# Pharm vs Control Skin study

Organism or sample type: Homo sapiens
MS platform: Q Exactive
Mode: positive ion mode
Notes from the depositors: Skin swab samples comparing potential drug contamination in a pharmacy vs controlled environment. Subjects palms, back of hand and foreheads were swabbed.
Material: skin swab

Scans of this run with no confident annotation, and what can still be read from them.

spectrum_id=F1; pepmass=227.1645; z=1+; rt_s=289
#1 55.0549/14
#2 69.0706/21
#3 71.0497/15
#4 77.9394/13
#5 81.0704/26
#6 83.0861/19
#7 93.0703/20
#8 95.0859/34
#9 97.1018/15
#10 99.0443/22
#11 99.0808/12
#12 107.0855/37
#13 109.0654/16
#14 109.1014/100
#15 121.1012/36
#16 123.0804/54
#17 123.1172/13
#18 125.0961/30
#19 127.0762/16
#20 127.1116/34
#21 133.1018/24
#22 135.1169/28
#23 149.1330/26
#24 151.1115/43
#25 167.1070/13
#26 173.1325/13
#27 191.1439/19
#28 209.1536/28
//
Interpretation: Likely formula C13H22O3 ([M+H]+, ion C13H23O3+).
Peak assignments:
209.1536 C13H21O2+
191.1439 C13H19O+
173.1325 C13H17+
167.1070 C10H15O2+
151.1115 C10H15O+
149.1330 C11H17+
135.1169 C10H15+
133.1018 C10H13+
127.1116 C8H15O+
127.0762 C7H11O2+
125.0961 C8H13O+
123.1172 C9H15+
123.0804 C8H11O+
121.1012 C9H13+
109.1014 C8H13+
109.0654 C7H9O+
107.0855 C8H11+
99.0808 C6H11O+
99.0443 C5H7O2+
97.1018 C7H13+
95.0859 C7H11+
93.0703 C7H9+
83.0861 C6H11+
81.0704 C6H9+
71.0497 C4H7O+
69.0706 C5H9+
55.0549 C4H7+

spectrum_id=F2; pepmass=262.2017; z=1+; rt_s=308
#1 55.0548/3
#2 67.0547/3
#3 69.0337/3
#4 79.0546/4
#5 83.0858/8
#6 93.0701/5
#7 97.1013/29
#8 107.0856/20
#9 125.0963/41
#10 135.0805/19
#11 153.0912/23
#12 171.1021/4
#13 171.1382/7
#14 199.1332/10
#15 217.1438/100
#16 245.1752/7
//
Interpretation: Likely Diethyl azelate, CCOC(=O)CCCCCCCC(=O)OCC (C13H24O4, [M+NH4]+). Likely class: Fatty Acyls.
Peak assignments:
245.1752 C13H25O4+
217.1438 C11H21O4+
199.1332 C11H19O3+ (piece *C(=O)CCCCCCCC(=O)OCC)
171.1382 C10H19O2+ (piece *CCCCCCCC(=O)OCC)
135.0805 C9H11O+
125.0963 C8H13O+
107.0856 C8H11+
97.1013 C7H13+
93.0701 C7H9+
83.0858 C6H11+
Candidates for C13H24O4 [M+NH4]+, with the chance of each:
76% Diethyl azelate, CCOC(=O)CCCCCCCC(=O)OCC
24% not listed

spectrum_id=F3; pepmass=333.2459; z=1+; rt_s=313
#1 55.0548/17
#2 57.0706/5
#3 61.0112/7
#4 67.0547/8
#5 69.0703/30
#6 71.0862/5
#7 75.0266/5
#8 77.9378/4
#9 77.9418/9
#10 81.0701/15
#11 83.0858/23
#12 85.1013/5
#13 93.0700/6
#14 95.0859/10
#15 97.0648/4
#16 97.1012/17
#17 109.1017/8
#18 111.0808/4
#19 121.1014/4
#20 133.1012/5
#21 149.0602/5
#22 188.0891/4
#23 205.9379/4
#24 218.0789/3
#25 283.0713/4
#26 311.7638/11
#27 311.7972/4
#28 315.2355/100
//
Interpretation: Likely formula C18H36O3S ([M+H]+, ion C18H37O3S+).
Peak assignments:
315.2355 C18H35O2S+
133.1012 C10H13+
121.1014 C9H13+
109.1017 C8H13+
97.1012 C7H13+
97.0648 C6H9O+
95.0859 C7H11+
93.0700 C7H9+
85.1013 C6H13+
83.0858 C6H11+
81.0701 C6H9+
75.0266 C3H7S+
71.0862 C5H11+
69.0703 C5H9+
67.0547 C5H7+
61.0112 C2H5S+
57.0706 C4H9+
55.0548 C4H7+

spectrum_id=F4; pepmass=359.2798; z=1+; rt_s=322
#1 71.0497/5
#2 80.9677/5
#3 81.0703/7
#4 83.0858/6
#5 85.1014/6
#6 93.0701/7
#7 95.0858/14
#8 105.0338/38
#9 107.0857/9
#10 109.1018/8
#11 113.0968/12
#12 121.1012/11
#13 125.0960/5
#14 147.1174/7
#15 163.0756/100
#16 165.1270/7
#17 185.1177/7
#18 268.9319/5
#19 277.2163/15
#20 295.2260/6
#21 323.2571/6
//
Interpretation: Likely formula C20H38O5 ([M+H]+, ion C20H39O5+).
Peak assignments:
277.2163 C18H29O2+
185.1177 C10H17O3+
165.1270 C11H17O+
163.0756 C10H11O2+
147.1174 C11H15+
125.0960 C8H13O+
121.1012 C9H13+
113.0968 C7H13O+
109.1018 C8H13+
107.0857 C8H11+
105.0338 C7H5O+
95.0858 C7H11+
93.0701 C7H9+
85.1014 C6H13+
83.0858 C6H11+
81.0703 C6H9+
71.0497 C4H7O+

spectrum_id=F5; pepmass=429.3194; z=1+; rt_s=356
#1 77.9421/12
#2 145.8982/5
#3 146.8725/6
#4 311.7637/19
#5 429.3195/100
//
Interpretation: Ion formula C22H46NaO6+; adduct and structure open. Another ion of the same compound would help confirm this.
